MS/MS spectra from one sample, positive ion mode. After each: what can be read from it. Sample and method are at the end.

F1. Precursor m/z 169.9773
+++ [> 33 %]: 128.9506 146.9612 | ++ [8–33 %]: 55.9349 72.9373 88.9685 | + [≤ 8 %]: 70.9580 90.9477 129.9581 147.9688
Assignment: Likely inorganic or metal-containing ion. Estimated probability 0.80. Retention 352 s.

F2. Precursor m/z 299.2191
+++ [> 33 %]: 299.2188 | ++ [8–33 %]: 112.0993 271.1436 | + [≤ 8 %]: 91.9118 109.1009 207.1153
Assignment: The ion is C15H32NaO4+. This ion alone may not settle the call. Retention 353 s.

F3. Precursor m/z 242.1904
+++ [> 33 %]: 242.1903 [C17H24N+ precursor] | ++ [8–33 %]: 200.1434 [C14H18N+ (C3H6 lost)] 214.1591 [C15H20N+ (C2H4 lost)] | + [≤ 8 %]: 105.1402 127.9034 145.9500 154.8156 159.9824 160.1034 176.0320 181.0736 184.1124 [C13H14N+ (C4H10 lost)]
Assignment: Best ion formula, uncertain: C17H24N+. Estimated probability 0.87. Retention 347 s.
Chance of each structure for C17H23N [M+H]+: C=CC1CC(C)c2[nH]c(=C)c(=CC=CC)c2C1C 0.11; C=CCC1NC2(CCCCC2)Cc2ccccc21 0.09; none of these 0.80

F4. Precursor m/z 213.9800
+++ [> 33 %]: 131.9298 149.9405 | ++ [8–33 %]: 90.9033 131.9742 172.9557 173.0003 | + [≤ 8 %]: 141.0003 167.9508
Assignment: Likely inorganic or metal-containing ion. Estimated probability 0.80. Retention 361 s.

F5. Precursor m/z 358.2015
+++ [> 33 %]: 191.1066 [C12H15O2+] | ++ [8–33 %]: 135.0802 [C9H11O+] 161.0962 [C11H13O+]
Assignment: [M+NH4]+ of C21H24O4, probably Bisphenol A diglycidyl ether, CC(C)(c1ccc(OCC2CO2)cc1)c1ccc(OCC2CO2)cc1. Likely class: Benzene and substituted derivatives. Estimated probability 0.90. Retention 364 s.
Chance of each structure for C21H24O4 [M+NH4]+: Bisphenol A diglycidyl ether, CC(C)(c1ccc(OCC2CO2)cc1)c1ccc(OCC2CO2)cc1 0.90; none of these 0.10

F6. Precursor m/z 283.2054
+++ [> 33 %]: 161.0958 [C11H13O+] 283.2055 [C20H27O+ precursor] | ++ [8–33 %]: 159.0804 [C11H11O+] 243.1357 | + [≤ 8 %]: 50.0011 53.0778 64.0275 77.9042
Assignment: Best ion formula, uncertain: C20H27O+. Estimated probability 0.51. Retention 370 s.

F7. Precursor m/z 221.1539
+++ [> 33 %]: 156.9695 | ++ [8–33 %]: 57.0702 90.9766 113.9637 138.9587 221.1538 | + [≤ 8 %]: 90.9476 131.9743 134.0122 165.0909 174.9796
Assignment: Best ion formula, uncertain: C14H21O2+. A better scan would help confirm this. Some main peaks are unassigned, so the spectrum may be mixed. Retention 367 s.

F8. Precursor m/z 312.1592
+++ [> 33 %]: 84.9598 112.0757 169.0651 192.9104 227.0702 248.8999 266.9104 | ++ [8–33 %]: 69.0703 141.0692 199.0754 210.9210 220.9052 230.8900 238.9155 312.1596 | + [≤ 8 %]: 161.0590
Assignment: The ion is C19H22NO3+. Some main peaks are unassigned, so the spectrum may be mixed. Retention 346 s.

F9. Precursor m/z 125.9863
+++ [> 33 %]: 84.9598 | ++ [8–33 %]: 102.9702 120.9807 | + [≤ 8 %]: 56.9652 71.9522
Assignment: Reads as calcium adduct ion (CaC3H4NO2+). Estimated probability 0.65. Retention 346 s.

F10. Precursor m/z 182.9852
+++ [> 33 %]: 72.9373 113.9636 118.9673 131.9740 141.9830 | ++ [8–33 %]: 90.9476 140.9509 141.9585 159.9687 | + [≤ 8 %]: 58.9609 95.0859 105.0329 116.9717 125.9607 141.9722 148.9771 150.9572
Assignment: Likely inorganic or metal-containing ion. Estimated probability 0.80. Retention 360 s.

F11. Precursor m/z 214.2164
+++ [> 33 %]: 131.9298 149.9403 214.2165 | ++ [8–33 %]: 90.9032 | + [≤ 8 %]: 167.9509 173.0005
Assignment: Likely inorganic or metal-containing ion. Estimated probability 0.80. Retention 373 s.

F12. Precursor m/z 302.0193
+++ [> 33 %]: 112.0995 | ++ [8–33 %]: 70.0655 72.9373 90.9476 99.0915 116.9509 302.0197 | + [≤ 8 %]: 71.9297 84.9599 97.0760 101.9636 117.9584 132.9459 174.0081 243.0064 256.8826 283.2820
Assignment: Likely inorganic or metal-containing ion. A better scan would help confirm this. Estimated probability 0.78. Retention 349 s.

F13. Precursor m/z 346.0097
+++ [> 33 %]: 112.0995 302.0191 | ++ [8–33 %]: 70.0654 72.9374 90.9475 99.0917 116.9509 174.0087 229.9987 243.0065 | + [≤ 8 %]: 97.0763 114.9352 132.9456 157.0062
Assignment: Reads as iron adduct ion (FeC10H14N2O8+). Estimated probability 0.67. Retention 370 s.

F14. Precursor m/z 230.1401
+++ [> 33 %]: 230.1400 [C12H16N5+ precursor] | ++ [8–33 %]: 124.0866 [C6H10N3+] 148.0870 [C8H10N3+ (C4H6N2 lost)] | + [≤ 8 %]: 68.9295 84.9597 192.9105
Assignment: Best ion formula, uncertain: C12H16N5+. Estimated probability 0.79. Retention 363 s.

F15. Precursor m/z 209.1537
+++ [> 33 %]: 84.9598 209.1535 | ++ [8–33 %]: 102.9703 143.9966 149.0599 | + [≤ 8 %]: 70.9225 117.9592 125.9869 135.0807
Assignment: Best ion formula, uncertain: C13H21O2+. A better scan would help confirm this. Some main peaks are unassigned, so the spectrum may be mixed. Retention 341 s.

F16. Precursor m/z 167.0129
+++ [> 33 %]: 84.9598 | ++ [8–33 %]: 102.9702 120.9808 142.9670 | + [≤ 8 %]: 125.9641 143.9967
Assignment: Likely inorganic or metal-containing ion. Estimated probability 0.80. Retention 345 s.

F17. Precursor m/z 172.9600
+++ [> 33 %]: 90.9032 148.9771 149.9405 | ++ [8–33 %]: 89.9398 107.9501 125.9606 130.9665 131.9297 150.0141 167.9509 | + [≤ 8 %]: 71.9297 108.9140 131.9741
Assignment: Likely inorganic or metal-containing ion. Estimated probability 0.80. Retention 353 s.

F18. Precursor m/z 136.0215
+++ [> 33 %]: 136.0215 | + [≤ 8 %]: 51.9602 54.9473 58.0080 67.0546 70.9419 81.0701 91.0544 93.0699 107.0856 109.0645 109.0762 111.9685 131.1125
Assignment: No confident match or formula. Retention 370 s.

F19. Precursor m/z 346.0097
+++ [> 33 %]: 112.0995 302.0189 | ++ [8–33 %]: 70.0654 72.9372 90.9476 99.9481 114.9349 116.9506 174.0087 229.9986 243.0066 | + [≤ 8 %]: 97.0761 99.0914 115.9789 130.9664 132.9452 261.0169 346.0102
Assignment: Reads as iron adduct ion (FeC10H14N2O8+). Estimated probability 0.67. Retention 340 s.

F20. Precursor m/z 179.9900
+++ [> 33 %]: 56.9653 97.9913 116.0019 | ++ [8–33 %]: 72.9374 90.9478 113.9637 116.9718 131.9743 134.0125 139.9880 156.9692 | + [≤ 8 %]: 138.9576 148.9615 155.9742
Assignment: Likely inorganic or metal-containing ion. Estimated probability 0.80. Retention 350 s.

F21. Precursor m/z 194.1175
+++ [> 33 %]: 135.0440 [C8H7O2+ (C3H9N lost)] 194.1174 [C11H16NO2+ precursor] | ++ [8–33 %]: 58.0656 [C3H8N+] 71.9521 111.9683 129.9789 130.9888 | + [≤ 8 %]: 70.9421 107.0490 [C7H7O+ (C4H9NO lost)] 112.9784 130.9663 148.9772
Assignment: Ion C11H16NO2+, likely [M]+ of C11H16NO2; structure open. Estimated probability 0.81. Retention 374 s.
Chance of each structure for C11H16NO2 [M]+: (4-carboxyphenyl)methyl-trimethylazanium, C[N+](C)(C)Cc1ccc(C(=O)O)cc1 0.48; (3-carboxyphenyl)methyl-trimethylazanium, C[N+](C)(C)Cc1cccc(C(=O)O)c1 0.03; none of these 0.49

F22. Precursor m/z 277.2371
+++ [> 33 %]: 57.0702 [C4H9+] 81.0701 [C6H9+] 89.0597 95.0853 [C7H11+] 109.0647 [C7H9O+] | ++ [8–33 %]: 67.0546 [C5H7+] 69.0701 [C5H9+] 71.0857 [C5H11+] 93.0698 [C7H9+] 107.0855 [C8H11+] 109.1011 [C8H13+] 119.0853 [C9H11+] 121.1012 [C9H13+] 123.0802 [C8H11O+] 135.1158 137.0602 151.0966 [C6H15O4+] 259.2046
Assignment: Ion C15H33O4+, likely [M+H]+ of C15H32O4; structure open. Estimated probability 0.89. Retention 352 s.

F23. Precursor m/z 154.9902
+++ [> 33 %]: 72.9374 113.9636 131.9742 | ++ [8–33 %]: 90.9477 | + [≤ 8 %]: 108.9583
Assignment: Likely inorganic or metal-containing ion. Estimated probability 0.80. Retention 365 s.

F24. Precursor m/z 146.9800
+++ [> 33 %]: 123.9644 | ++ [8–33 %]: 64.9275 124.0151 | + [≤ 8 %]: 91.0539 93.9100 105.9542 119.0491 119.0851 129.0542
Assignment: Likely inorganic or metal-containing ion. A better scan would help confirm this. Estimated probability 0.78. Retention 360 s.

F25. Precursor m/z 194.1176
+++ [> 33 %]: 135.0440 [C8H7O2+ (C3H9N lost)] 194.1175 [C11H16NO2+ precursor] | ++ [8–33 %]: 58.0656 [C3H8N+] 71.9521 111.9683 129.9789 130.9890 | + [≤ 8 %]: 70.9420 107.0488 [C7H7O+ (C4H9NO lost)] 112.9783 136.0473 148.9772
Assignment: Ion C11H16NO2+, likely [M]+ of C11H16NO2; structure open. Estimated probability 0.81. Retention 344 s.
Chance of each structure for C11H16NO2 [M]+: (4-carboxyphenyl)methyl-trimethylazanium, C[N+](C)(C)Cc1ccc(C(=O)O)cc1 0.48; (3-carboxyphenyl)methyl-trimethylazanium, C[N+](C)(C)Cc1cccc(C(=O)O)c1 0.03; none of these 0.49

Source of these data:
Sample origin: Homo sapiens
MS platform: Q Exactive
Study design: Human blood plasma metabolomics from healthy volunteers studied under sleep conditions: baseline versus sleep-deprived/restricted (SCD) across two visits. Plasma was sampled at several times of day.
Extract: methanol-water (4:1)
Sampling clock time: 17:20
Method: C18 positive mode Q Exactive
Clinical group: sleep deprivation
Material: blood plasma
Time: Visit2
Dataset: ONR Primary - Human-Plasma
